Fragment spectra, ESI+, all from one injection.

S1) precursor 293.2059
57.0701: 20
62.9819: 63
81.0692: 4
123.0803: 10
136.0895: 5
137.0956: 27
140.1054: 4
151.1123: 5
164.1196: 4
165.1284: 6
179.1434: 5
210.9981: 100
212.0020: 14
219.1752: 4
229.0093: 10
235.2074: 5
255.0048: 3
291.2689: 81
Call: Best ion formula, uncertain: C16H30NaO3+. This ion alone may not settle the call. Much of the strong signal is not assigned to this ion. RT = 8.7 min

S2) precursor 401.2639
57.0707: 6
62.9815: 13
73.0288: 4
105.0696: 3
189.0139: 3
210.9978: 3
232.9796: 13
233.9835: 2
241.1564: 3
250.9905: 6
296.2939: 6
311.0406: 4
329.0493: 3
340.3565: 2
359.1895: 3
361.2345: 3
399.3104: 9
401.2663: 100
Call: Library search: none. Formula: undetermined. By mass alone: 105.0696 C8H9+, 73.0288 C3H5O2+, 57.0707 C4H9+. RT = 8.7 min

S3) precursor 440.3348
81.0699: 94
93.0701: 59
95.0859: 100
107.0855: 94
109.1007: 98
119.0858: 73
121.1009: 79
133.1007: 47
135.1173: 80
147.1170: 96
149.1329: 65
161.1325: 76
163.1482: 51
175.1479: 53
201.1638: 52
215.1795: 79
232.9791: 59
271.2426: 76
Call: Best ion formula, uncertain: C25H46NO5+. This scan alone may not settle the call. RT = 9.0 min.
Peaks:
  215.1795 = C16H23+
  201.1638 = C15H21+
  175.1479 = C13H19+
  163.1482 = C12H19+
  161.1325 = C12H17+
  149.1329 = C11H17+
  147.1170 = C11H15+
  135.1173 = C10H15+
  133.1007 = C10H13+
  121.1009 = C9H13+
  119.0858 = C9H11+
  109.1007 = C8H13+
  107.0855 = C8H11+
  95.0859 = C7H11+
  93.0701 = C7H9+
  81.0699 = C6H9+

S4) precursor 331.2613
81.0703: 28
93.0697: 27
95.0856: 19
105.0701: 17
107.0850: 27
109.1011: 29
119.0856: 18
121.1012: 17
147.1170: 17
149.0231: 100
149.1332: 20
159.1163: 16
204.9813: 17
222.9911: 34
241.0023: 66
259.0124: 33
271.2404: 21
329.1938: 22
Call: Composition C22H35O2+; not identified further. This scan alone may not settle the call. RT = 9.1 min

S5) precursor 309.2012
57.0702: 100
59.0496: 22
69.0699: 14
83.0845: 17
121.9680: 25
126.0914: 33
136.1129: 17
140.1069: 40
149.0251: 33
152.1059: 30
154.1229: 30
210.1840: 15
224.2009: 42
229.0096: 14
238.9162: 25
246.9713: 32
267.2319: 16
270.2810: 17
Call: Best ion formula, uncertain: C16H30NaO4+. This spectrum alone may not be enough to confirm it. RT = 9.3 min

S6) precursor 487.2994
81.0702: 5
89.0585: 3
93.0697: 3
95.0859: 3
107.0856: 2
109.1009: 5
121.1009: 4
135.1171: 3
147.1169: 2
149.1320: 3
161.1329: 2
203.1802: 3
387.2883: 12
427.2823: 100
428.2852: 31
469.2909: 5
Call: C27H44NaO6+; most likely C27H44O6 as [M+Na]+. No structure assigned. This scan alone may not settle the call. RT = 9.5 min.
Peaks:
  469.2909 = C27H42NaO5+ (H2O lost)
  427.2823 = C25H40NaO4+ (C2H4O2 lost)
  109.1009 = C8H13+
  81.0702 = C6H9+

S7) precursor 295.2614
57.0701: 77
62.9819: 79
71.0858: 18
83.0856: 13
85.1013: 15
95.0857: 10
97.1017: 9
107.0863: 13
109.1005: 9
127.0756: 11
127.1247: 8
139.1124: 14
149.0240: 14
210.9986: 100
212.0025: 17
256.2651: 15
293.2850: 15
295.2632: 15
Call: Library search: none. Formula: undetermined. By mass alone: 127.0756 C7H11O2+, 109.1005 C8H13+, 95.0857 C7H11+, 85.1013 C6H13+, 83.0856 C6H11+, 71.0858 C5H11+, 57.0701 C4H9+. RT = 9.9 min

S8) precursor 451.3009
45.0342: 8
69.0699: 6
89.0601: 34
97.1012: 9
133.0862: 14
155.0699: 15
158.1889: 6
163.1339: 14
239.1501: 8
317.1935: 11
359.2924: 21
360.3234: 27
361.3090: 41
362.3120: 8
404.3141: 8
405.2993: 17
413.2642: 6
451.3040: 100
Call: C24H44NaO6+; most likely C24H44O6 as [M+Na]+. No structure assigned. This scan alone may not settle the call. RT = 10.0 min.
Peaks:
  451.3040 = C24H44NaO6+ (precursor)
  405.2993 = C23H42NaO4+ (CH2O2 lost)
  317.1935 = C14H30NaO6+
  239.1501 = C10H23O6+
  163.1339 = C8H19O3+
  155.0699 = C8H11O3+
  97.1012 = C7H13+
  69.0699 = C5H9+
  45.0342 = C2H5O+

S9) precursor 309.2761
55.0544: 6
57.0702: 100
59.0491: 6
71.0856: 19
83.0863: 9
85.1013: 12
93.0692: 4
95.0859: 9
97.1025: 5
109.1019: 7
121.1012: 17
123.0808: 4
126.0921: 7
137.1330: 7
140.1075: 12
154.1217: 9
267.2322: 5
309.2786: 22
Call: C20H37O2+; most likely C20H36O2 as [M+H]+. No structure assigned. RT = 10.1 min.
Peaks:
  309.2786 = C20H37O2+ (precursor)
  267.2322 = C17H31O2+ (C3H6 lost)
  137.1330 = C10H17+
  123.0808 = C8H11O+
  121.1012 = C9H13+
  109.1019 = C8H13+
  95.0859 = C7H11+
  93.0692 = C7H9+
  85.1013 = C6H13+
  83.0863 = C6H11+
  71.0856 = C5H11+
  59.0491 = C3H7O+
  57.0702 = C4H9+
  55.0544 = C4H7+

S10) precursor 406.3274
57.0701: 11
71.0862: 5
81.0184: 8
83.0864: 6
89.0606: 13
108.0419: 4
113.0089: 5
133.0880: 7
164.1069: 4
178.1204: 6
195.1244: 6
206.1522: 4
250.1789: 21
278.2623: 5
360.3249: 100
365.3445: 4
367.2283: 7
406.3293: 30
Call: C23H45NNaO3+; most likely C23H45NO3 as [M+Na]+. No structure assigned. This ion alone may not settle the call. RT = 10.2 min.
Peaks:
  406.3293 = C23H45NNaO3+ (precursor)
  360.3249 = C22H43NNaO+ (CH2O2 lost)
  250.1789 = C13H25NNaO2+
  178.1204 = C9H17NNaO+
  164.1069 = C10H14NO+
  108.0419 = C4H7NNaO+
  83.0864 = C6H11+
  71.0862 = C5H11+
  57.0701 = C4H9+

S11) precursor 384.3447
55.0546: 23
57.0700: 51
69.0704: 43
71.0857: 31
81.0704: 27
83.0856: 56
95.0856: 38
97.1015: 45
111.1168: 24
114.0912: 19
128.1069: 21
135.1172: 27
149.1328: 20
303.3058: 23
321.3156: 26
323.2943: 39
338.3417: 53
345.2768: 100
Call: C23H46NO3+; most likely C23H45NO3 as [M+H]+. No structure assigned. RT = 10.2 min.
Peaks:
  338.3417 = C22H44NO+ (CH2O2 lost)
  323.2943 = C21H39O2+ (C2H7NO lost)
  321.3156 = C22H41O+ (CH5NO2 lost)
  303.3058 = C22H39+ (CH7NO3 lost)
  149.1328 = C11H17+
  135.1172 = C10H15+
  128.1069 = C7H14NO+
  114.0912 = C6H12NO+
  111.1168 = C8H15+
  97.1015 = C7H13+
  95.0856 = C7H11+
  83.0856 = C6H11+
  81.0704 = C6H9+
  71.0857 = C5H11+
  69.0704 = C5H9+
  57.0700 = C4H9+
  55.0546 = C4H7+
Possible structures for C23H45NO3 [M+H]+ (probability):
  23-amino-23-oxotricosanoic acid, NC(=O)CCCCCCCCCCCCCCCCCCCCCC(=O)O 14%
  not listed 86%

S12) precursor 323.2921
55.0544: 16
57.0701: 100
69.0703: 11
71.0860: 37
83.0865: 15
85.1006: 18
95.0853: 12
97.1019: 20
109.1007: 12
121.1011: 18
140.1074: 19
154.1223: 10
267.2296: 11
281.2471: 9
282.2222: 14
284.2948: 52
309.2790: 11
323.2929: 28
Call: Best ion formula, uncertain: C21H39O2+. May be an in-source fragment. RT = 10.3 min.
Peaks:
  323.2929 = C21H39O2+ (precursor)
  309.2790 = C20H37O2+ (CH2 lost)
  281.2471 = C18H33O2+ (C3H6 lost)
  121.1011 = C9H13+
  109.1007 = C8H13+
  97.1019 = C7H13+
  95.0853 = C7H11+
  85.1006 = C6H13+
  83.0865 = C6H11+
  71.0860 = C5H11+
  69.0703 = C5H9+
  57.0701 = C4H9+
  55.0544 = C4H7+

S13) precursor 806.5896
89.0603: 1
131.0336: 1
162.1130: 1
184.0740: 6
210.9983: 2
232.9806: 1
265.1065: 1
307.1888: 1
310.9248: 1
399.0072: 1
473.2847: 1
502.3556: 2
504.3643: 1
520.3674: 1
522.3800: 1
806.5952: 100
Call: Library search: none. Formula: undetermined. By mass alone: 162.1130 C7H16NO3+, 89.0603 C4H9O2+. RT = 10.3 min

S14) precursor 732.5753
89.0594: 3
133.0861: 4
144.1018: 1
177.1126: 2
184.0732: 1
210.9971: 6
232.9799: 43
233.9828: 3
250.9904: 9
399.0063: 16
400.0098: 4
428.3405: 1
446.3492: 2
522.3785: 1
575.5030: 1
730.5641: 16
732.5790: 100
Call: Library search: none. Formula: undetermined. By mass alone: 133.0861 C6H13O3+, 89.0594 C4H9O2+. RT = 10.4 min

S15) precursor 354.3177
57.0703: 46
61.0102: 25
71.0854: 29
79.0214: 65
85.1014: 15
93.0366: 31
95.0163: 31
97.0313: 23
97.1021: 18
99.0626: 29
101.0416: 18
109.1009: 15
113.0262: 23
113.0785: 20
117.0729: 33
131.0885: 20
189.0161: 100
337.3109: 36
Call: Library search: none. Formula: undetermined. By mass alone: 109.1009 C8H13+, 97.1021 C7H13+, 85.1014 C6H13+, 71.0854 C5H11+, 57.0703 C4H9+. RT = 10.4 min

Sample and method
Organism: Taonia atomaria
Acquired on: LCMS-qTOF
Preparation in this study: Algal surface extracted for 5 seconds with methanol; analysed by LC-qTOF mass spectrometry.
Sample: extract: methanol, 5 s surface rinse; material: algal surface extract
Data set: Taonia atomaria COHESION project surface extract
